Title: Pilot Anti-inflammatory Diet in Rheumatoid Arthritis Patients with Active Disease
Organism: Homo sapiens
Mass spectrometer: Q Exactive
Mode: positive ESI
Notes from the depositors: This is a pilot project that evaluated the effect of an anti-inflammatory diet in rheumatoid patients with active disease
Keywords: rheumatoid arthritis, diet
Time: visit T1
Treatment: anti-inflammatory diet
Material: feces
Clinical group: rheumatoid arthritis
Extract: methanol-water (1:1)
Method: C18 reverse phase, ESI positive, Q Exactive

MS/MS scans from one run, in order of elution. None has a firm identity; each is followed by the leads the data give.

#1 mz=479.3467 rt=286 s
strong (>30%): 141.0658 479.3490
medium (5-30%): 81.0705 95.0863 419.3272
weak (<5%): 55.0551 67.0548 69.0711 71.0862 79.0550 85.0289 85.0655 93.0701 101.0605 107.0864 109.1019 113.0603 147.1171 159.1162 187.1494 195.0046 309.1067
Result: Formula candidates: C27H47N2O5+ (score 0.58, explains 83%). Losses from the precursor: C2H4O2 to 419.3272. Fragments with one fitting formula: 141.0658 C6H9N2O2+, 95.0863 C7H11+, 81.0705 C6H9+.

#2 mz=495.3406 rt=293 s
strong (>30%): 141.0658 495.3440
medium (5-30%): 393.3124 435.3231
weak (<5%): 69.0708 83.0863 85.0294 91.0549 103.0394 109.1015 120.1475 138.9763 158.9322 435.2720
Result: Formula candidates: C27H47N2O6+ (score 0.13, explains 73%). Fragments with one fitting formula: 141.0658 C6H9N2O2+.

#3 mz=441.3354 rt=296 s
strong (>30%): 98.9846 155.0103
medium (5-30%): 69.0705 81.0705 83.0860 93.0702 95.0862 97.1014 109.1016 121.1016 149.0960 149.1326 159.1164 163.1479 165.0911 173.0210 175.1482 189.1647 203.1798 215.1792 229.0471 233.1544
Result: Ion formula C29H45O3+; adduct and structure open. This scan alone may not settle the call.

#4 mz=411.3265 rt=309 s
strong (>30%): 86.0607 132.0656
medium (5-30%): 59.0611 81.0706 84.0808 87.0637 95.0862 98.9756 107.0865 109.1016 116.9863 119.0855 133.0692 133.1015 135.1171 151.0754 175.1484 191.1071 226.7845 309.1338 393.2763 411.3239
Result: Tentative composition C28H43O2+. This scan alone may not settle the call. Much of the strong signal is not assigned to this ion.

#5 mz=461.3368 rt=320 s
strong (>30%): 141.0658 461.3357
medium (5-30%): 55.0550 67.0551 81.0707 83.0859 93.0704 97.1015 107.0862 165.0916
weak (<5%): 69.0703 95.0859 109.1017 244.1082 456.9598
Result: Fragment formulas: 165.0916 C10H13O2+, 141.0658 C6H9N2O2+, 81.0707 C6H9+. Tentative composition C27H45N2O4+.

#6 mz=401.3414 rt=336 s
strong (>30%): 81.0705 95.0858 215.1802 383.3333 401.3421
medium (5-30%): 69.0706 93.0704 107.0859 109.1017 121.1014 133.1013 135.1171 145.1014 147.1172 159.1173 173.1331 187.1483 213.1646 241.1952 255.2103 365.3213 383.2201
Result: Losses from the precursor: 2 H2O to 365.3213. Fragments with one fitting formula: 145.1014 C11H13+, 95.0858 C7H11+, 81.0705 C6H9+.

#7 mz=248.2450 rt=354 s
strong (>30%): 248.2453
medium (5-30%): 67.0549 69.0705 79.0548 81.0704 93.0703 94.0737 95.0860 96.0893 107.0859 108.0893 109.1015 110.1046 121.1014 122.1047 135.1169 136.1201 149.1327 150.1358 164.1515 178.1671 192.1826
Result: Tentative composition C18H31+. What was isolated is the M+1 isotope of that ion.

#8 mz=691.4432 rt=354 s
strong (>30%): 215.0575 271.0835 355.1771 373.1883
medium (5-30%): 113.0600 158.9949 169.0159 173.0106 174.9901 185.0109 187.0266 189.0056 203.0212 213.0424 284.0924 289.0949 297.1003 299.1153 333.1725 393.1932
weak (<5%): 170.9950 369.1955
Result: Formula candidates: C38H64N2O7P+ (score 0.11, explains 97%). Fragments with one fitting formula: 113.0600 C6H9O2+.
